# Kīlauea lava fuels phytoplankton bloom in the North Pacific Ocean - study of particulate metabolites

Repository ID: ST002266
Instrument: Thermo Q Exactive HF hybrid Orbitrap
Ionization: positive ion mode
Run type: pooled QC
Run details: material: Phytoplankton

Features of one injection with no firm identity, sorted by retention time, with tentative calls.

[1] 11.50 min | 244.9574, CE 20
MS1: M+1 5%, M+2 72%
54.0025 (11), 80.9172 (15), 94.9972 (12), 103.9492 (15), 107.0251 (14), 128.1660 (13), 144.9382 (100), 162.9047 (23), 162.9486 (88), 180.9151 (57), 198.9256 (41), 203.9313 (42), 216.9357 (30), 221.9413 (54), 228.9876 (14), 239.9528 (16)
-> Likely inorganic or metal-containing ion. (p = 0.80)

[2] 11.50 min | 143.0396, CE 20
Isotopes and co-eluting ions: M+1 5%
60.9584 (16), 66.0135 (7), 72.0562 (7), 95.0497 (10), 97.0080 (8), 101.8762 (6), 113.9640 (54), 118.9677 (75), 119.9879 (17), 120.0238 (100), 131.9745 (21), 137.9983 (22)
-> No formula scored well. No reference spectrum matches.

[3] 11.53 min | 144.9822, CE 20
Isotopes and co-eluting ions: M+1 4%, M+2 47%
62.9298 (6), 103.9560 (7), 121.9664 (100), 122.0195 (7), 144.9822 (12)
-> Likely inorganic or metal-containing ion. (p = 0.80)

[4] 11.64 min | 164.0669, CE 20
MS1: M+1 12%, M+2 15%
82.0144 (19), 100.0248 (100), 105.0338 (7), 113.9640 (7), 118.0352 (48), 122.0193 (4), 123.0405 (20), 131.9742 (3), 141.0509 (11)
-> Likely magnesium adduct ion: MgC6H10N3O+. (p = 0.56)

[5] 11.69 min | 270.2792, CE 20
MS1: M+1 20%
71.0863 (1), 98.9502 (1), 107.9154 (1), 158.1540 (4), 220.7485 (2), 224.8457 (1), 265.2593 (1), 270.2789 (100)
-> Tentative composition C17H36NO+. (p = 0.88).
Peak formulas, by exact mass: 270.2789: C17H36NO+ precursor | 158.1540: C9H20NO+ | 71.0863: C5H11+

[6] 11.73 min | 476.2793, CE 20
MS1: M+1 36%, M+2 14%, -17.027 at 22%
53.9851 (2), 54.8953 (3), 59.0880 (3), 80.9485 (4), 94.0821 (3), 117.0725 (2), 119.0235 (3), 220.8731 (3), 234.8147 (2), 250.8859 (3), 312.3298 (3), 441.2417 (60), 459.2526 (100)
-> Precursor loses NH3 to 459.2526. Ranked ion formulas (unconfirmed): C22H42N3O6S+, score 0.86. If C22H42N3O6S+: fragments: 459.2526 C22H39N2O6S+, 441.2417 C22H37N2O5S+. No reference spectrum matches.

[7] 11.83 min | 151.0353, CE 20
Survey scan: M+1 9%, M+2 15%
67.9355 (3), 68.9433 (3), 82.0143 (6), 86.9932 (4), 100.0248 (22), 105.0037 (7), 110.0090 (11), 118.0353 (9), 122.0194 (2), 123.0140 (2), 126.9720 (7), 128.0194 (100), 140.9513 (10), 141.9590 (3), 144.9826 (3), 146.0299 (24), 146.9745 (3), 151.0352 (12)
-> Likely magnesium adduct ion: MgC5H7N2O2+. (p = 0.79)

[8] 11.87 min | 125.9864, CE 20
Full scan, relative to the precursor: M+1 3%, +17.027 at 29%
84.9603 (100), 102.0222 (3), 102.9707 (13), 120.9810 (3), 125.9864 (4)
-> Likely calcium adduct ion: CaC3H4NO2+. (p = 0.65)

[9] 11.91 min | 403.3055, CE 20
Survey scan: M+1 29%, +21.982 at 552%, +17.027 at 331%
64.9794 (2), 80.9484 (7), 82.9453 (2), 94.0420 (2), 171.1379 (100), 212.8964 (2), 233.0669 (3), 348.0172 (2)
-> C22H43O6+; most likely C22H42O6 as [M+H]+. No structure assigned. (p = 0.76).
Structure candidates for C22H42O6 [M+H]+, most likely first: Triethylene glycol bis(2-ethylhexanoate), CCCCC(CC)C(=O)OCCOCCOCCOC(=O)C(CC)CCCC (30%) | 2-[2-(2-octanoyloxyethoxy)ethoxy]ethyl octanoate, CCCCCCCC(=O)OCCOCCOCCOC(=O)CCCCCCC (9%) | none of these (61%)
Peak formulas, by exact mass: 171.1379: C10H19O2+

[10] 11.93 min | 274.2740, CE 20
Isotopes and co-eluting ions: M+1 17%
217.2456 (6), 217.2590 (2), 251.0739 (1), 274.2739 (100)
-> Tentative composition C16H36NO2+.

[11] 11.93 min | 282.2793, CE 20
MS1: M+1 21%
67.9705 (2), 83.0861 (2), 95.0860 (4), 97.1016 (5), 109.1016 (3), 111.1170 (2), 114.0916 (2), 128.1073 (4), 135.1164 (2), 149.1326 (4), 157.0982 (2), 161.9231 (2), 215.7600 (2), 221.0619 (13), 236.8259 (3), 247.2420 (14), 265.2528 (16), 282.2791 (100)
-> A weak lead: FA 18:1 amide, C18H35NO, [M+H]+. (p = 0.65).
Peak formulas, by exact mass: 282.2791: C18H36NO+ precursor | 265.2528: C18H33O+ | 247.2420: C18H31+ | 149.1326: C11H17+ | 135.1164: C10H15+ | 128.1073: C7H14NO+ | 114.0916: C6H12NO+ | 111.1170: C8H15+ | 109.1016: C8H13+ | 97.1016: C7H13+ | 95.0860: C7H11+ | 83.0861: C6H11+

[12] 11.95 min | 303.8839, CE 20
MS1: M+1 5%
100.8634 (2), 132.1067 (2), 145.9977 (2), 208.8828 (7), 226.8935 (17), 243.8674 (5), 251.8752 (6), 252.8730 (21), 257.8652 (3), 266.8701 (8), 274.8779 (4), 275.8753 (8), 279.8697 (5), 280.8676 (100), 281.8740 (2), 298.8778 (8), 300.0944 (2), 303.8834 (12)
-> Likely inorganic or metal-containing ion. (p = 0.65)

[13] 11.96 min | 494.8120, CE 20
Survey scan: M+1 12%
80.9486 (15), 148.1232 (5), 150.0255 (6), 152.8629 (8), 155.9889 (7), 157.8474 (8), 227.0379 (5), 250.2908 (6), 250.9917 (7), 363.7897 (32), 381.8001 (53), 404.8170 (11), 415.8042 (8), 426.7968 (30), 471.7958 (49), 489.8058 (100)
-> Likely inorganic or metal-containing ion. (p = 0.80)

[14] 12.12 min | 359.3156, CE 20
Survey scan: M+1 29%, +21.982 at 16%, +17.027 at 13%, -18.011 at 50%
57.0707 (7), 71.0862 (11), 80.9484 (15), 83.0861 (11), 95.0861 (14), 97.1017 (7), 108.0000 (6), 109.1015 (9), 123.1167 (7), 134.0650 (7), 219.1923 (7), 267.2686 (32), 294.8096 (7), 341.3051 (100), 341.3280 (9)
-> Likely the lipid MG 18:0 (C21H42O4, [M+H]+). (p = 0.72).
Peak formulas, by exact mass: 341.3051: C21H41O3+ | 267.2686: C18H35O+ | 123.1167: C9H15+ | 109.1015: C8H13+ | 97.1017: C7H13+ | 95.0861: C7H11+ | 83.0861: C6H11+ | 71.0862: C5H11+ | 57.0707: C4H9+

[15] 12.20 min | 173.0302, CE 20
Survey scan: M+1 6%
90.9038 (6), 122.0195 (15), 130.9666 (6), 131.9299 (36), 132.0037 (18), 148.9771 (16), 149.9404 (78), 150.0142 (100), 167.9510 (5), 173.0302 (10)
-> Likely inorganic or metal-containing ion. This scan alone may not settle the call. (p = 0.78)

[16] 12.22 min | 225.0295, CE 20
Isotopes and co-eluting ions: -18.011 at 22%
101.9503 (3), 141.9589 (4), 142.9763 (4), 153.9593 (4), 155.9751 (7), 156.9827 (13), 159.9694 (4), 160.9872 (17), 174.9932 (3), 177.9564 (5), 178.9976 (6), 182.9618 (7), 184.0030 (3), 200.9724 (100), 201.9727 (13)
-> Likely inorganic or metal-containing ion. (p = 0.80)
